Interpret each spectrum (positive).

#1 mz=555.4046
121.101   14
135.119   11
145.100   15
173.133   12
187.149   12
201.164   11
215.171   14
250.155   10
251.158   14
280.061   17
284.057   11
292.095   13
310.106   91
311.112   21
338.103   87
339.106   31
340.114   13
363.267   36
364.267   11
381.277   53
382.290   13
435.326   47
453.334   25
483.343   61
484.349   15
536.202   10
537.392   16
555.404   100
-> Likely formula C35H58O7 ([M+H-2H2O]+, ion C35H55O5+). tR 521 s.

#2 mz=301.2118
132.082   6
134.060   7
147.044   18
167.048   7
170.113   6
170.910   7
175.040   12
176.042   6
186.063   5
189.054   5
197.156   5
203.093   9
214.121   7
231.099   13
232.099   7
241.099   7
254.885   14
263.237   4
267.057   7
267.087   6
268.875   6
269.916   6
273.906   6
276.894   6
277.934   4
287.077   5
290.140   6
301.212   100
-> The ion is C18H30NaO2+. Another ion of the same compound would help confirm this. tR 537 s.

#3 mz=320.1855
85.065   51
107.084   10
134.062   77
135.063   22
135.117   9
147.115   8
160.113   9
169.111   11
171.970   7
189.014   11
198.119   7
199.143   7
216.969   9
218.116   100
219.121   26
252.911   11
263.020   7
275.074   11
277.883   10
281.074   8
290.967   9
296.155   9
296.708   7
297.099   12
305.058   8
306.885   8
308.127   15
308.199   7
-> Likely formula C18H25NO4 ([M+H]+, ion C18H26NO4+). tR 514 s.

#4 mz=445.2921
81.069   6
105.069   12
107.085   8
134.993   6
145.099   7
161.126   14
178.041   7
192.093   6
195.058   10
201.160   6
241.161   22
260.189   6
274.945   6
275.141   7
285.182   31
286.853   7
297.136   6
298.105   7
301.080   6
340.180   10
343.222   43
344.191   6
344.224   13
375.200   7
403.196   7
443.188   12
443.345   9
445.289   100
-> Tentative composition C27H41O5+. A better scan would help confirm this. tR 519 s.

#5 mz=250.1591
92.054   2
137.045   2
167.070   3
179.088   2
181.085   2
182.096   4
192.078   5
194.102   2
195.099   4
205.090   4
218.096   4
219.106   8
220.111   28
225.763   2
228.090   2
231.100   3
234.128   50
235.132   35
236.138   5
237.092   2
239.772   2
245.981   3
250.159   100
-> Likely formula C18H19N ([M+H]+, ion C18H20N+). A better scan would help confirm this. tR 533 s.
Peak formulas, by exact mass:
182.096: C13H12N+ (C5H8 lost)
192.078: C14H10N+ (C4H10 lost)
220.111: C16H14N+ (C2H6 lost)
234.128: C17H16N+ (CH4 lost)
250.159: precursor

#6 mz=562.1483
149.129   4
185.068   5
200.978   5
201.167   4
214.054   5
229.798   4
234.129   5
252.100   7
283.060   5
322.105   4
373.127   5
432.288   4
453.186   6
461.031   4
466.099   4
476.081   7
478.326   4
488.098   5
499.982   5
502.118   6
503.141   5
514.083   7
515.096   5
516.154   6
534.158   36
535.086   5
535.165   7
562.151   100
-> Tentative composition C33H24NO8+. A better scan would help confirm this. tR 519 s.

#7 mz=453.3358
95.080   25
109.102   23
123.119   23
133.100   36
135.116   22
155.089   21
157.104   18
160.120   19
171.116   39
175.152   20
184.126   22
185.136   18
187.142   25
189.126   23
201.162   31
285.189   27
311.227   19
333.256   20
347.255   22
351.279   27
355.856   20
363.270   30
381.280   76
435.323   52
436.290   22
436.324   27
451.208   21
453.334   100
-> The ion is C30H45O3+. tR 522 s.

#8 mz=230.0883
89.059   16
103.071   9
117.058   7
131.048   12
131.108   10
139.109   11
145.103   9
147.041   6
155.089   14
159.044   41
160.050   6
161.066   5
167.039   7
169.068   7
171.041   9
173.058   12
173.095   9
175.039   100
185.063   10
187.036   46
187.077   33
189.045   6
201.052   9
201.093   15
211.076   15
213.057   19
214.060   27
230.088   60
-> Tentative composition C14H13O3+. What was isolated is the M+1 isotope of that ion. tR 538 s.

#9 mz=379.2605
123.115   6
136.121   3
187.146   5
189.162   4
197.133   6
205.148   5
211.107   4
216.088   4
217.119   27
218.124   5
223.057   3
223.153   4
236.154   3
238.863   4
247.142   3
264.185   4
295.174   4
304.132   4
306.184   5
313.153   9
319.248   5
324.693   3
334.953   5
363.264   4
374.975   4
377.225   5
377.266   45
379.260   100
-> The ion is C24H36NaO2+. Another ion of the same compound would help confirm this. tR 524 s.

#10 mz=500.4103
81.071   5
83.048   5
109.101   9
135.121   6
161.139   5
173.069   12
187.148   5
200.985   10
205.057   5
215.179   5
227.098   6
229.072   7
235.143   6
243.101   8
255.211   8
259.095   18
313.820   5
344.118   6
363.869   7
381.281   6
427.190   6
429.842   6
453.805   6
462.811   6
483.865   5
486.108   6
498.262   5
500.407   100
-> Tentative composition C32H54NO3+. tR 515 s.

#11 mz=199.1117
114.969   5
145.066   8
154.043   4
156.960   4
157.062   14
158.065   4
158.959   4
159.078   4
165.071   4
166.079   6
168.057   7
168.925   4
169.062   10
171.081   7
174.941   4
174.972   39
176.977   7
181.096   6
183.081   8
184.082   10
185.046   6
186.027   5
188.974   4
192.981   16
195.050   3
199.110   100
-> Tentative composition C14H15O+. tR 520 s.

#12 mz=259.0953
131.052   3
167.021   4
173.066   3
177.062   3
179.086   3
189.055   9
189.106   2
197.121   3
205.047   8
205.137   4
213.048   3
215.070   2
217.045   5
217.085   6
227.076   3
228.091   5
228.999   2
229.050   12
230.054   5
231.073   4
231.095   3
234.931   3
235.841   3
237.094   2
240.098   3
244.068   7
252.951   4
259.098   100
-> Tentative composition C15H15O4+. tR 532 s.

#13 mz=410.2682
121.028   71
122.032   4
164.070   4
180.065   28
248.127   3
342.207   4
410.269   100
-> Tentative composition C26H36NO3+. tR 530 s.
Peak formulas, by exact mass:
121.028: C7H5O2+
164.070: C9H10NO2+
180.065: C9H10NO3+
248.127: C14H18NO3+ (C12H18 lost)
342.207: C21H28NO3+ (C5H8 lost)
410.269: precursor

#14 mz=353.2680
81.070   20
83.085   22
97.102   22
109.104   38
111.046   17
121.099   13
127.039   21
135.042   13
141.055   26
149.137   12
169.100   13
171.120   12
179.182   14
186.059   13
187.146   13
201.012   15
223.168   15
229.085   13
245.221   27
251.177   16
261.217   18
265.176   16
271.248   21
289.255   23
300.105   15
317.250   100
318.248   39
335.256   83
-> Tentative composition C21H37O4+. tR 518 s.

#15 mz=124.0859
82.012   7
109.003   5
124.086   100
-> Tentative composition C6H10N3+. A better scan would help confirm this. tR 541 s.

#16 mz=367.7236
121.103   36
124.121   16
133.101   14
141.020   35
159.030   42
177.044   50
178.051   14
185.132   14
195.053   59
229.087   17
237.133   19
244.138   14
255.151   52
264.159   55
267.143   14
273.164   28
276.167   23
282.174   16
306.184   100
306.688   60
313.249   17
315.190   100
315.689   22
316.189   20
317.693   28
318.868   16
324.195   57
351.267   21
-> Low-mass fragments fit 133.101 C10H13+. No formula scored well. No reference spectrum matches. tR 529 s.

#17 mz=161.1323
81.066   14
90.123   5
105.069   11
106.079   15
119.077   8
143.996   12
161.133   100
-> Tentative composition C12H17+. tR 517 s.

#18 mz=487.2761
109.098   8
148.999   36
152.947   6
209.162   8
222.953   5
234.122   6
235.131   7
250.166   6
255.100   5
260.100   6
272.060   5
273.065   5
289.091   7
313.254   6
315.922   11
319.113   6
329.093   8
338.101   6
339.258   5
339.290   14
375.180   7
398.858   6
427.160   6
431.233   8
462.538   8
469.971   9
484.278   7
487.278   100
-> Tentative composition C23H45NaO7P+. Another ion of the same compound would help confirm this. tR 535 s.

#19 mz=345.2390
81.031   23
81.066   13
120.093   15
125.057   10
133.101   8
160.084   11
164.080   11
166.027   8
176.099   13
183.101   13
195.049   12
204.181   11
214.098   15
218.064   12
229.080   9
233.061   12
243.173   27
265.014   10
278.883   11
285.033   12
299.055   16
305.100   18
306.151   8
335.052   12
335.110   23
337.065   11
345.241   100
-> Tentative composition C22H33O3+. A better scan would help confirm this. Some main peaks are unassigned, so the spectrum may be mixed. tR 512 s.

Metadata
Species: Citrus sinensis
Instrument: maXis 4G
Preparation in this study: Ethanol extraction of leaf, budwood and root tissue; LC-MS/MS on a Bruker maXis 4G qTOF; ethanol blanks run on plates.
Material: Roots
Disease rating: 2.5
Extract: ethanol
Genotype: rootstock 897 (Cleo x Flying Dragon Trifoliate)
Setting: orchard grove
Strain: Ruby Red scion
Dataset: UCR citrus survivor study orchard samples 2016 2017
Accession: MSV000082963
